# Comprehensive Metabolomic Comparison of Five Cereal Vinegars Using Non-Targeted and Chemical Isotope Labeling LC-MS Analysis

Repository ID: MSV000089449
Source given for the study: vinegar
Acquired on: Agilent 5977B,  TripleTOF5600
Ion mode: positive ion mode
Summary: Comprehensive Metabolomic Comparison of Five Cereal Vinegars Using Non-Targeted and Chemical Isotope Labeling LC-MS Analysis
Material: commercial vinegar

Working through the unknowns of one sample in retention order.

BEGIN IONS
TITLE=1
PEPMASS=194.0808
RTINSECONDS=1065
58.0665 6
77.0384 10 C6H5+
77.0447 10
78.0337 15 C5H4N+
79.0562 9
80.0539 24
102.0368 7
107.0466 39
124.0411 65
135.0048 6
135.0433 60 C8H7O2+ loss of C2H5NO
148.0405 48 C8H6NO2+ loss of C2H6O
166.0492 100 C8H8NO3+ loss of C2H4
194.0777 23
END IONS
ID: Tentative composition C10H12NO3+. The call may need more than this one scan. (p = 0.79).
Chance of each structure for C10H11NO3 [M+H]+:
  0.11 4-(acetamidomethyl)benzoic acid, CC(=O)NCc1ccc(C(=O)O)cc1
  0.89 something else

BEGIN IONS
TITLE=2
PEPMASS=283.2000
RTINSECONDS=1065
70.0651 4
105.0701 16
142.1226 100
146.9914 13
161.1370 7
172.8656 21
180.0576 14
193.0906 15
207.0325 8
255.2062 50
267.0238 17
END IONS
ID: Tentative formulas, best first: C15H27N2O3+ (48% of fragment height). Precursor loses CO to 255.2062. Low-mass fragments fit 105.0701 C8H9+.

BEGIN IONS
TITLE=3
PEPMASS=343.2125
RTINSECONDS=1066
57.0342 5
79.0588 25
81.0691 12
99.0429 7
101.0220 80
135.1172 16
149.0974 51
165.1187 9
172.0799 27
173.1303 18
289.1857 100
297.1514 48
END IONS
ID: Low-mass fragments fit 149.0974 C10H13O+, 135.1172 C10H15+, 57.0342 C3H5O+.

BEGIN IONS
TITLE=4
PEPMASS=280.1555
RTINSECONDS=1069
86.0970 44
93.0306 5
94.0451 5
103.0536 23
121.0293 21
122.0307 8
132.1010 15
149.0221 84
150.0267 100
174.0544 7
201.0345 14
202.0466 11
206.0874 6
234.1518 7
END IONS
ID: Tentative composition C15H22NO4+.

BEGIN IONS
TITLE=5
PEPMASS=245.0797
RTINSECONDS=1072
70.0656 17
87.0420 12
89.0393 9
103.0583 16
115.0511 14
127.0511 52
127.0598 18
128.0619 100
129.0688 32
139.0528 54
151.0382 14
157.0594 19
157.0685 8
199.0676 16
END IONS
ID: Low-mass fragments fit 89.0393 C7H5+, 70.0656 C4H8N+.

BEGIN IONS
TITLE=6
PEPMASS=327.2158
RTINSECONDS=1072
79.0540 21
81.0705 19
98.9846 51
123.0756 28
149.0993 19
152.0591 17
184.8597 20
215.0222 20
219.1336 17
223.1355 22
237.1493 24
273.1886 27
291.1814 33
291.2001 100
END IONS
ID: Tentative composition C18H31O5+. Much of the strong signal is not assigned to this ion.

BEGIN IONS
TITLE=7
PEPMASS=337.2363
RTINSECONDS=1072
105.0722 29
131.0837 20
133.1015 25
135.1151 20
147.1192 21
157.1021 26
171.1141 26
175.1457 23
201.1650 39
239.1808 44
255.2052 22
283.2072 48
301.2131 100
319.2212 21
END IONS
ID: Ion formula C20H33O4+; adduct and structure open.

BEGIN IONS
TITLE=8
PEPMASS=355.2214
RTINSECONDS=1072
69.0704 9 C5H9+
70.0680 33
72.9374 5
73.0436 5
86.0924 6
86.1026 7
99.0479 15
137.0616 4
144.1022 100 C7H14NO2+
250.9575 6
250.9753 6
266.9993 15
309.1668 7
319.2227 13
END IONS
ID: Tentative composition C18H31N2O5+. (p = 0.86)

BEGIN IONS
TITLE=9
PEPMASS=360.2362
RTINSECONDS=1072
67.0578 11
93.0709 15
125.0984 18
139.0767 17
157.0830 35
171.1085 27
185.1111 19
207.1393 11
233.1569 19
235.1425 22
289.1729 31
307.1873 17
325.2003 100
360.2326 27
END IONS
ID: Tentative composition C18H34NO6+. The call may need more than this one scan. Much of the strong signal is not assigned to this ion.

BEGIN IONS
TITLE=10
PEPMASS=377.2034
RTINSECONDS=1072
99.0444 11 C5H7O2+
120.0831 11
131.0473 3 C7H8NaO+
135.0774 15
163.0781 8
175.0791 5
209.1204 14 C15H15N+•
211.1036 2
306.2592 2
360.2489 5
377.2027 100 precursor
END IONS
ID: Tentative composition C18H30N2NaO5+. Another ion of the same compound would help confirm this. (p = 0.84)

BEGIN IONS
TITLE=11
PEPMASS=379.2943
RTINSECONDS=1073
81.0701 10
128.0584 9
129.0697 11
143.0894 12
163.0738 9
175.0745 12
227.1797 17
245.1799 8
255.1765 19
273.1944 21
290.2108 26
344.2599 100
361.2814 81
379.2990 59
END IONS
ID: Precursor loses H2O + NH3 to 344.2599. Low-mass fragments fit 129.0697 C10H9+, 81.0701 C6H9+.

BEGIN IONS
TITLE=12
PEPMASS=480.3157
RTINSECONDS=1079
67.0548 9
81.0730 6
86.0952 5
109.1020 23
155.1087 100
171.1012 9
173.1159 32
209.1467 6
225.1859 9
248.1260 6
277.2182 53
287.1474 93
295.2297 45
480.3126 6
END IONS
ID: Ion C23H46NO9+, likely [M+NH4]+ of C23H42O9; structure open. Much of the strong signal is not assigned to this ion.

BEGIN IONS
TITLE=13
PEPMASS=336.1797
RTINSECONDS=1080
83.0887 5
103.0536 14 C8H7+
120.0816 83 C8H10N+
166.0869 47 C9H12NO2+
171.1056 5
272.1689 100
290.1599 12
END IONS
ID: Ion C18H26NO5+, likely [M+H]+ of C18H25NO5; structure open. Likely class: Carboxylic acids and derivatives. (p = 0.95).
Chance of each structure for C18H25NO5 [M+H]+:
  0.21 9-[[(1S)-1-carboxy-2-phenylethyl]amino]-9-oxononanoic acid, O=C(O)CCCCCCCC(=O)NC(Cc1ccccc1)C(=O)O (in silico)
  0.79 something else

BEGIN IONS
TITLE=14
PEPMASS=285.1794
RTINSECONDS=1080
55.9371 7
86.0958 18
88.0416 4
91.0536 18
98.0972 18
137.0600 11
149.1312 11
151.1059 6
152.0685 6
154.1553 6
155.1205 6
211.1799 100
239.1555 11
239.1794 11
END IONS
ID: Tentative formulas, best first: C14H25N2O4+ (53% of fragment height). Precursor loses C2H2O3 to 211.1799. Low-mass fragments fit 98.0972 C6H12N+, 86.0958 C5H12N+.

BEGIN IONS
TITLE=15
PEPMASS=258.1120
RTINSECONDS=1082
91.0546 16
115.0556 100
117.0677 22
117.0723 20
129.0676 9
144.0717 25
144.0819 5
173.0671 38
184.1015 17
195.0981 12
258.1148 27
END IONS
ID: Tentative composition C15H16NO3+.

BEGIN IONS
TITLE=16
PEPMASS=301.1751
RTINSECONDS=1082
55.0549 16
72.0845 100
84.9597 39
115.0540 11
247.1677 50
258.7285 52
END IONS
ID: Low-mass fragments fit 115.0540 C9H7+, 55.0549 C4H7+.

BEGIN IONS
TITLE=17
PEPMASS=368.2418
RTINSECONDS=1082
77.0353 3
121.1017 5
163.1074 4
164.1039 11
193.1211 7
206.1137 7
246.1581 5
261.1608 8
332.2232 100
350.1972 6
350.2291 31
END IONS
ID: Precursor loses 2 H2O to 332.2232. Low-mass fragments fit 121.1017 C9H13+.

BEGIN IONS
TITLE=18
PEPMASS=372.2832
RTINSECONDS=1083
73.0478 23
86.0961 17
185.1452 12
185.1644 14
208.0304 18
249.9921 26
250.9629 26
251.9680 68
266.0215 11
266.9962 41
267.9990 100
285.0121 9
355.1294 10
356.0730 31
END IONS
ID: Tentative composition C19H38N3O4+. Much of the strong signal is not assigned to this ion.

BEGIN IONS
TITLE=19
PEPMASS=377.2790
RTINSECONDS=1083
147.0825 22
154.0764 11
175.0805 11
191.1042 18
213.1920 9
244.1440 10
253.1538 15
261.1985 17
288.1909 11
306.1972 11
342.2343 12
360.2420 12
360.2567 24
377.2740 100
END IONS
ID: No annotation.

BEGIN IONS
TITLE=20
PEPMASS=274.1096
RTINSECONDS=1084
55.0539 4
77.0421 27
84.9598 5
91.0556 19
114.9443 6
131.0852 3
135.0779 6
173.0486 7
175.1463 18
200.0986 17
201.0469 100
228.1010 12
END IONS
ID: Tentative formulas, best first: C12H20NO4S+ (42% of fragment height).

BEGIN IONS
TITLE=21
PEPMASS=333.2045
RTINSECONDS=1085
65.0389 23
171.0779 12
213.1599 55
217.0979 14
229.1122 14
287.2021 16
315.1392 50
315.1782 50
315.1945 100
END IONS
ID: Tentative composition C20H29O4+.

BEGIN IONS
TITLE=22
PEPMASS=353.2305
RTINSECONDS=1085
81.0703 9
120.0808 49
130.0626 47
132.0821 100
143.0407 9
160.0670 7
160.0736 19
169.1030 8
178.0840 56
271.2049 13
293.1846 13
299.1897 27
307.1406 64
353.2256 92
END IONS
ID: Low-mass fragments fit 132.0821 C9H10N+, 120.0808 C8H10N+, 81.0703 C6H9+.

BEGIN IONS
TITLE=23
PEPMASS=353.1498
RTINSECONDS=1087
79.0580 13
105.0662 11 C3H9N2O2+
115.0516 13
120.0801 71 C8H10N+
130.0697 21
132.0735 17
132.0826 93
160.0753 23 C10H10NO+
161.0949 12
178.0864 84 C10H12NO2+
279.1515 12 C18H19N2O+ loss of C2H2O3
299.2031 21
307.1460 100 C19H19N2O2+ loss of CH2O2
317.2234 13
END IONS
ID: Ion C20H21N2O4+, likely [M+H]+ of C20H20N2O4; structure open. (p = 0.81)

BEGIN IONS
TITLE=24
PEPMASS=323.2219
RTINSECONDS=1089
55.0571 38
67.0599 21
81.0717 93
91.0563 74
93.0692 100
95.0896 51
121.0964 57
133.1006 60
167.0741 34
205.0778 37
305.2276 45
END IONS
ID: Tentative composition C19H31O4+.

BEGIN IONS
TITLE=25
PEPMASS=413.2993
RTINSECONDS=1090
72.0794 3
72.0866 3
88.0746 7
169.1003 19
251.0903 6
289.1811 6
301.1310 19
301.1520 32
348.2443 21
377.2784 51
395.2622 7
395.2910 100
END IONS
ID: Precursor loses H2O to 395.2910, 2 H2O to 377.2784. Low-mass fragments fit 88.0746 C4H10NO+.

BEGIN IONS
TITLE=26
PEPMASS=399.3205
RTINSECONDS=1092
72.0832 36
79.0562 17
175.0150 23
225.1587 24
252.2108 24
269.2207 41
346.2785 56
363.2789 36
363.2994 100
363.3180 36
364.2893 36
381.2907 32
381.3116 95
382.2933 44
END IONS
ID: Precursor loses NH3 to 382.2933, H2O to 381.3116, 2 H2O to 363.2994.

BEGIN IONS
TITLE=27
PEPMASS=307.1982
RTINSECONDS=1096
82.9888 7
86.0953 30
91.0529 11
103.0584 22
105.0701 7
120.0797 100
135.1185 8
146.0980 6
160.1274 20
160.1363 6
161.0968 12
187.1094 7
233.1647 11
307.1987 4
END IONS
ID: Low-mass fragments fit 105.0701 C8H9+, 86.0953 C5H12N+.

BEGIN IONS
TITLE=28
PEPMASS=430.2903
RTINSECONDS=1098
69.0708 15 C5H9+
86.0986 100
158.1171 74 C8H16NO2+
186.1184 14
223.0909 12
245.1846 13 C12H25N2O3+
245.1950 13
299.1996 44
END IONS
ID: Ion C21H40N3O6+, likely [M+H]+ of C21H39N3O6; structure open. (p = 0.82)

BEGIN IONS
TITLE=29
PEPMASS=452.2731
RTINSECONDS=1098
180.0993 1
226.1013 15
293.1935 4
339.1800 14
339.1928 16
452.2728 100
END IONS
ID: Ion C21H39N3NaO6+, likely [M+Na]+ of C21H39N3O6; structure open. Another ion of the same compound would help confirm this. (p = 0.79)
